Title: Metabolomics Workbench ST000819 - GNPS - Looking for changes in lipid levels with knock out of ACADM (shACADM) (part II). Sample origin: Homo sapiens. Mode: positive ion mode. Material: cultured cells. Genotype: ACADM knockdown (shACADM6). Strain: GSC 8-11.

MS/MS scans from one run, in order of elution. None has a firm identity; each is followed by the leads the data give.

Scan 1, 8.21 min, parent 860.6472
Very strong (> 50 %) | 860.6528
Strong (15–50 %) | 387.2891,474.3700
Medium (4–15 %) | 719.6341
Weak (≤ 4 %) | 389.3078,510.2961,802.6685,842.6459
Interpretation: Tentatively the lipid PE O-46:7 (C51H90NO7P, [M+H]+). (p = 0.57).
Annotated peaks: 387.2891 = C25H39O3+; 474.3700 = C26H53NO4P+; 510.2961 = C27H45NO6P+; 719.6341 = C49H83O3+; 842.6459 = C51H89NO6P+ (loss of H2O); 860.6528 = C51H91NO7P+ precursor

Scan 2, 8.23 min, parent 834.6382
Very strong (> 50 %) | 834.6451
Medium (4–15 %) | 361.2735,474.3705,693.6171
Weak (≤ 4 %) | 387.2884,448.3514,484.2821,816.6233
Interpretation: Losses from the precursor: C2H8NO4P to 693.6171. No confident formula. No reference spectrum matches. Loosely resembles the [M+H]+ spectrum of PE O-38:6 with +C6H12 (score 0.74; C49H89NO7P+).

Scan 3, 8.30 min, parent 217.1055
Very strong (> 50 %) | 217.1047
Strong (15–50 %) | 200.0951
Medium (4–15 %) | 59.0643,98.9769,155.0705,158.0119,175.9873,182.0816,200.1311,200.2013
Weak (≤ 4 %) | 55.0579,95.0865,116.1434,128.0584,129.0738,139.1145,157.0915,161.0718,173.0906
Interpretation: Low-mass fragments fit 155.0705 C8H11O3+. No confident formula. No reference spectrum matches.

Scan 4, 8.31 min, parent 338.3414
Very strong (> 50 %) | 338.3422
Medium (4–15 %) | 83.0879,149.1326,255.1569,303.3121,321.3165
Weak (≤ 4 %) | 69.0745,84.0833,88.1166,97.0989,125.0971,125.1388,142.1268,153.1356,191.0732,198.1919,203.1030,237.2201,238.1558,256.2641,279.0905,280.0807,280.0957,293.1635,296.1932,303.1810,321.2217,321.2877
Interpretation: Composition C22H44NO+; not identified further.

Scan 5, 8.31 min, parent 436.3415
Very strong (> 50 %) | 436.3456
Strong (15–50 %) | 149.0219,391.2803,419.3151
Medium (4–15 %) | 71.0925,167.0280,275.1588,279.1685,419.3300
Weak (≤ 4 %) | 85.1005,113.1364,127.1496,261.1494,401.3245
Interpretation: Losses from the precursor: NH3 to 419.3151. Low-mass fragments fit 85.1005 C6H13+. No confident formula. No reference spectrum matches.

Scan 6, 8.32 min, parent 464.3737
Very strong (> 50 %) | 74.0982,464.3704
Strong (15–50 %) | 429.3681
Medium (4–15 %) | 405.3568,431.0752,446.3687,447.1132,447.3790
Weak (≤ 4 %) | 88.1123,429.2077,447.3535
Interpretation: Ion formula probably C28H50NO4+. A better scan would help confirm this.

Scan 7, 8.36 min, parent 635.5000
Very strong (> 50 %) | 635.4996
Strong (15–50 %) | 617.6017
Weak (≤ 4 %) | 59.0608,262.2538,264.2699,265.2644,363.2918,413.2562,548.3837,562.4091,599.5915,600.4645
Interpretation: Composition C37H72KO5+; not identified further. Another ion of the same compound would help confirm this.

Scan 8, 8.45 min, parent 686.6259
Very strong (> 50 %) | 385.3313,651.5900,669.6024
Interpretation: Losses from the precursor: NH3 to 669.6024, H2O + NH3 to 651.5900. Formula candidates: C41H84NO6+ 0.45. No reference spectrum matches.

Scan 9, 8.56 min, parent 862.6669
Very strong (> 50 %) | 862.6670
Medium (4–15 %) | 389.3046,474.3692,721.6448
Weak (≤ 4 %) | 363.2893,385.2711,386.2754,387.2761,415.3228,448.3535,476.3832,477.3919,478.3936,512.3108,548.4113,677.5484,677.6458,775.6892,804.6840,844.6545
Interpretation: Tentatively the lipid PE O-46:6 (C51H92NO7P, [M+H]+). (p = 0.52).
Annotated peaks: 363.2893 = C23H39O3+; 385.2711 = C18H42O6P+; 389.3046 = C25H41O3+; 448.3535 = C24H51NO4P+; 474.3692 = C26H53NO4P+; 477.3919 = C30H53O4+; 512.3108 = C27H47NO6P+; 677.5484 = C38H78O7P+; 677.6458 = C44H85O4+; 844.6545 = C51H91NO6P+ (loss of H2O); 862.6670 = C51H93NO7P+ precursor

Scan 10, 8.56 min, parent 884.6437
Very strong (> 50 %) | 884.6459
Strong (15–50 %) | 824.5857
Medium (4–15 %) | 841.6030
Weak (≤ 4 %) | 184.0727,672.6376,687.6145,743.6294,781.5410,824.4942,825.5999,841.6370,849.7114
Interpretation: Ion formula probably C51H92NNaO7P+. Another ion of the same compound would help confirm this.

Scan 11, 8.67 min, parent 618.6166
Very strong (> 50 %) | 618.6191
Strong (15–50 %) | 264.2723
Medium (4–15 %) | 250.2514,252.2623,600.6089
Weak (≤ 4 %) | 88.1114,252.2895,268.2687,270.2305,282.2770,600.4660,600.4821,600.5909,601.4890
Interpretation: Composition C41H80NO2+; not identified further. A better scan would help confirm this.

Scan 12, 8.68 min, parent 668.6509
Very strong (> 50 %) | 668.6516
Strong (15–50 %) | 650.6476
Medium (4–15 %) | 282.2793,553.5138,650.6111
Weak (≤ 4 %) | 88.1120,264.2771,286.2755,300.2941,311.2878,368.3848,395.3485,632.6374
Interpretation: Low-mass fragments fit 88.1120 C5H14N+. Formula candidates: C42H86NO4+ 0.46. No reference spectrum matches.

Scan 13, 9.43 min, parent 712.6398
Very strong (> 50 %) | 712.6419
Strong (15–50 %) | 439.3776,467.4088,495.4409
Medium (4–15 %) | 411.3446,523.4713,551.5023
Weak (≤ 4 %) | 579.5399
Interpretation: Ion formula probably C43H86NO6+.
Annotated peaks: 411.3446 = C25H47O4+; 439.3776 = C27H51O4+; 467.4088 = C29H55O4+; 495.4409 = C31H59O4+; 523.4713 = C33H63O4+; 551.5023 = C35H67O4+; 712.6419 = C43H86NO6+ precursor

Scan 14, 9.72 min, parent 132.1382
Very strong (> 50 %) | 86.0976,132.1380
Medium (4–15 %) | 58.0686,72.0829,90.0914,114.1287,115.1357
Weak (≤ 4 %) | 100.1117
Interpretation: Ion formula probably C7H18NO+. This spectrum alone may not be enough to confirm it.

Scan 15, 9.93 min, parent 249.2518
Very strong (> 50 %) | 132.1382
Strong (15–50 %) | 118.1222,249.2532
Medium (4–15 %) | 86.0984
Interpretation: Low-mass fragments fit 132.1382 C7H18NO+, 118.1222 C6H16NO+. No confident formula. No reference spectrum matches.

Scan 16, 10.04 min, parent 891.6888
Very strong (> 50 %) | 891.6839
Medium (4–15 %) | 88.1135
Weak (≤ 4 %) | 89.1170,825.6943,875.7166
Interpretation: Ion formula probably C55H96KO6+. Another ion of the same compound would help confirm this.

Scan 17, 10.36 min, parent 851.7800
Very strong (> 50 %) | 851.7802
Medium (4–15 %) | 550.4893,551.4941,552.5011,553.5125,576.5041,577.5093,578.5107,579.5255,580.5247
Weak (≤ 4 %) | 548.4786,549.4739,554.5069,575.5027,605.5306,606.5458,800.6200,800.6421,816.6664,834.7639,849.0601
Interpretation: Ion formula probably C52H103N2O6+. Another ion of the same compound would help confirm this. (p = 0.58).
Annotated peaks: 549.4739 = C34H63NO4+•; 552.5011 = C34H66NO4+; 575.5027 = C32H67N2O6+; 577.5093 = C36H67NO4+•; 606.5458 = C38H72NO4+; 851.7802 = C52H103N2O6+ precursor

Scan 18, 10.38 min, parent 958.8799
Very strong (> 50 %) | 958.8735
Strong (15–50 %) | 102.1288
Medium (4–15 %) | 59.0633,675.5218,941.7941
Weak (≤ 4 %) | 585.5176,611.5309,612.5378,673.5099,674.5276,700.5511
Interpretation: Ion formula probably C61H116NO6+.

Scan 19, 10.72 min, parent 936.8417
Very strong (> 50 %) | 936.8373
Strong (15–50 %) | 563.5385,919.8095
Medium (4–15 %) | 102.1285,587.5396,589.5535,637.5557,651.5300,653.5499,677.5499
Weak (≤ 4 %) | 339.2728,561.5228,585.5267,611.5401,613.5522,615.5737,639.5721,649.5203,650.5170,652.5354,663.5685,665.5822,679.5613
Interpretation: Ion formula probably C61H110NO5+. (p = 0.54).
Annotated peaks: 561.5228 = C37H69O3+; 563.5385 = C37H71O3+; 585.5267 = C39H69O3+; 587.5396 = C39H71O3+; 589.5535 = C39H73O3+; 611.5401 = C41H71O3+; 613.5522 = C41H73O3+; 637.5557 = C43H73O3+; 639.5721 = C43H75O3+; 653.5499 = C43H73O4+; 663.5685 = C45H75O3+; 919.8095 = C61H107O5+ (loss of NH3); 936.8373 = C61H110NO5+ precursor
